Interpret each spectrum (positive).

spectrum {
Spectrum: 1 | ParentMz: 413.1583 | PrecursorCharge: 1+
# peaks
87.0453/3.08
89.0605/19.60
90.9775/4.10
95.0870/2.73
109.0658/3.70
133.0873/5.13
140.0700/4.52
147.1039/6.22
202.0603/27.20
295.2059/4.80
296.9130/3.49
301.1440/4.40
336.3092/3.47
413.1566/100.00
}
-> Best ion formula, uncertain: C21H26NaO7+. This scan alone may not settle the call. tR 186 s.
Candidates for C21H26O7 [M+Na]+, with the chance of each: CC=Cc1cc(O)c(OC(C)C(O)c2cc(OC)c(O)c(OC)c2)c(OC)c1 17%; other 83%

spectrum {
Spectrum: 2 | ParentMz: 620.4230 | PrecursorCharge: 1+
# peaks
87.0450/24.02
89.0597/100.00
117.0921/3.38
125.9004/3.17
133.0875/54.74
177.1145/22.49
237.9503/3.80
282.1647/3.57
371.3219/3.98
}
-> Best ion formula, uncertain: C28H62NO13+. tR 187 s.

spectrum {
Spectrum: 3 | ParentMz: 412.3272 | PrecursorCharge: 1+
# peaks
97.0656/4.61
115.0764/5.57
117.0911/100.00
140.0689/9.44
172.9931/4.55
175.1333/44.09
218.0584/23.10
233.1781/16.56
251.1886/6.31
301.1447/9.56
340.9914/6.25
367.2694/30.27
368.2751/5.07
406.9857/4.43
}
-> Losses from the precursor: C2H7N to 367.2694. Main product ions: 367.2694 C18H39O7+, 175.1333 C9H19O3+, 117.0911 C6H13O2+, 97.0656 C6H9O+. Best ion formula, uncertain: C20H46NO7+. tR 192 s.
Candidates for C20H42O7 [M+NH4]+, with the chance of each: CCOCC(C)OCC(C)OCC(C)OCC(C)OCC(C)OCC(C)O 32%; CCOC(C)COC(C)COC(C)COC(C)COC(C)COC(C)CO 15%; other 53%

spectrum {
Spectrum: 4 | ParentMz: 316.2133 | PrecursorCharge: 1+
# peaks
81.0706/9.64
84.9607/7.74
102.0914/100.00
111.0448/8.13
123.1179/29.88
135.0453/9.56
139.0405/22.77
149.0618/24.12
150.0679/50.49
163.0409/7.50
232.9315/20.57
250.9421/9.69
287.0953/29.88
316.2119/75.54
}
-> Likely formula C16H29NO5 ([M+H]+, ion C16H30NO5+). This scan alone may not settle the call. tR 196 s.
Candidates for C16H29NO5 [M+H]+, with the chance of each: COC(=O)CCC(=O)OCCN1C(C)(C)CC(O)CC1(C)C 9%; CC1(C)CC(OC(=O)CCCC(=O)O)CC(C)(C)N1CCO (in silico) 3%; other 88%

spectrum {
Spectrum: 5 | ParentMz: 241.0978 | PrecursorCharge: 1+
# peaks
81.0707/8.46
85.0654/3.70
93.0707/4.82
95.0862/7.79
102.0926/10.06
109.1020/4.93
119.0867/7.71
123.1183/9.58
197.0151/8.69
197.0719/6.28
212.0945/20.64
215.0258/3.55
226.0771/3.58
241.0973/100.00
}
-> Small ions: 95.0862 C7H11+, 85.0654 C5H9O+. No confident formula. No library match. tR 195 s.

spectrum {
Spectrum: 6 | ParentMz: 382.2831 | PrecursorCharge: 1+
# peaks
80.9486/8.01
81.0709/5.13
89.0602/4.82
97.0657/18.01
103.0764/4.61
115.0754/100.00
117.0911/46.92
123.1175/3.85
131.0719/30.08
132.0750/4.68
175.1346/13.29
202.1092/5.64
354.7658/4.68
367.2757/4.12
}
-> Small ions: 117.0911 C6H13O2+, 115.0754 C6H11O2+. No confident formula. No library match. tR 197 s.

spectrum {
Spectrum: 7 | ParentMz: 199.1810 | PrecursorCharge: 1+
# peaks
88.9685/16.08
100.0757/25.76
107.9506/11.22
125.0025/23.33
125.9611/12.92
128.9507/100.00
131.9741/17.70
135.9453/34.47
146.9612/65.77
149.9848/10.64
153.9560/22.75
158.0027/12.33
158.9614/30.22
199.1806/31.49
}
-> Best ion formula, uncertain: C11H23N2O+. The call may need more than this one scan. Some main peaks are unassigned, so the spectrum may be mixed. tR 187 s.

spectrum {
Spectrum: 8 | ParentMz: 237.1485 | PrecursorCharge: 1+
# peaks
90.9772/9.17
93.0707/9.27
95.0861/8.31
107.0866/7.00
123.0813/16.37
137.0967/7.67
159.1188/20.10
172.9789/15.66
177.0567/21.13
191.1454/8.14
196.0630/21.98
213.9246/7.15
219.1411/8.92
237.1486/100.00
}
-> Likely formula C14H20O3 ([M+H]+, ion C14H21O3+). tR 186 s.

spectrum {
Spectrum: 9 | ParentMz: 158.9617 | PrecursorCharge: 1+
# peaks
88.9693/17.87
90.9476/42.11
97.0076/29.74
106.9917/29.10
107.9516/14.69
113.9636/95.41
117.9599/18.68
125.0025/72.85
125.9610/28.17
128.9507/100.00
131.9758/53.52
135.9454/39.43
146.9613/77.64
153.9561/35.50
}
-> Likely inorganic or metal-containing ion. tR 185 s.

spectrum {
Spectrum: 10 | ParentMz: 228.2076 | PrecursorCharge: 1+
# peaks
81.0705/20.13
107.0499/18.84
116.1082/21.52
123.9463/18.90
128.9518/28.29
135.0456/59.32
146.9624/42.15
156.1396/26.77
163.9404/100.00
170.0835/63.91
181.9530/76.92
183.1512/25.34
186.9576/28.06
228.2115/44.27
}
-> Best ion formula, uncertain: C12H26N3O+. This scan alone may not settle the call. tR 185 s.

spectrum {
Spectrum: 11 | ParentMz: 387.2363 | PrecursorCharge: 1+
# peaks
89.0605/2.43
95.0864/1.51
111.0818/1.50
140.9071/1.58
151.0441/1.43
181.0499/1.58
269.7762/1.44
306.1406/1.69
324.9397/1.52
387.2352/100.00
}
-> Ion formula C18H36NaO7+; adduct and structure open. Another ion of the same compound would help confirm this. tR 197 s.

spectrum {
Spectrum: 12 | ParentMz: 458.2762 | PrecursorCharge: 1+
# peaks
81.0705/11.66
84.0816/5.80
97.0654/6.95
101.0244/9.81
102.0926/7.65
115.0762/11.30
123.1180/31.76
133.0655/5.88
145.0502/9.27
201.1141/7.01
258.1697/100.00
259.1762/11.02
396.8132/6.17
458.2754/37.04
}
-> Small ions: 97.0654 C6H9O+, 81.0705 C6H9+. No confident formula. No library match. tR 196 s.

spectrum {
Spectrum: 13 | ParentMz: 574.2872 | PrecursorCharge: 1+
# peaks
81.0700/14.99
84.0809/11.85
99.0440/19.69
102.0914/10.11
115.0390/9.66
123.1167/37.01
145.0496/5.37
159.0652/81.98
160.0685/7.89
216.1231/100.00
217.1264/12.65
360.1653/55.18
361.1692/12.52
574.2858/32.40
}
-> Best ion formula, uncertain: C27H44NO12+. tR 188 s.

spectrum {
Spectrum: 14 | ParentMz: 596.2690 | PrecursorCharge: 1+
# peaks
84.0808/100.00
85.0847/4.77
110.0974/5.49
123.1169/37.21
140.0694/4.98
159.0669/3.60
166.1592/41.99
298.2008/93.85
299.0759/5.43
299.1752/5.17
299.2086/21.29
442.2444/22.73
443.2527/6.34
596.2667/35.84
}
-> Best ion formula, uncertain: C27H43NNaO12+. Another ion of the same compound would help confirm this. tR 189 s.

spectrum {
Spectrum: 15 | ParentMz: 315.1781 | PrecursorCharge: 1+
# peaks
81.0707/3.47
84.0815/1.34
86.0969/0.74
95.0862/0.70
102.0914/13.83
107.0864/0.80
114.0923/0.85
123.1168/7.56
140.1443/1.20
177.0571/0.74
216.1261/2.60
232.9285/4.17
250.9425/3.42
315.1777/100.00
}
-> Small ions: 102.0914 C5H12NO+, 86.0969 C5H12N+, 84.0815 C5H10N+. No confident formula. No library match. tR 188 s.

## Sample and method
Organism or sample type: Zea mays with Bacillus subtilis
MS platform: Q-Exactive
Preparation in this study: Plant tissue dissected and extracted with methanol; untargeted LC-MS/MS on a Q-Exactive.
Treatment: Bacillus subtilis inoculation
Material: corn plant tissue
Extract: methanol
Title: Corn-Bacillus Interaction V
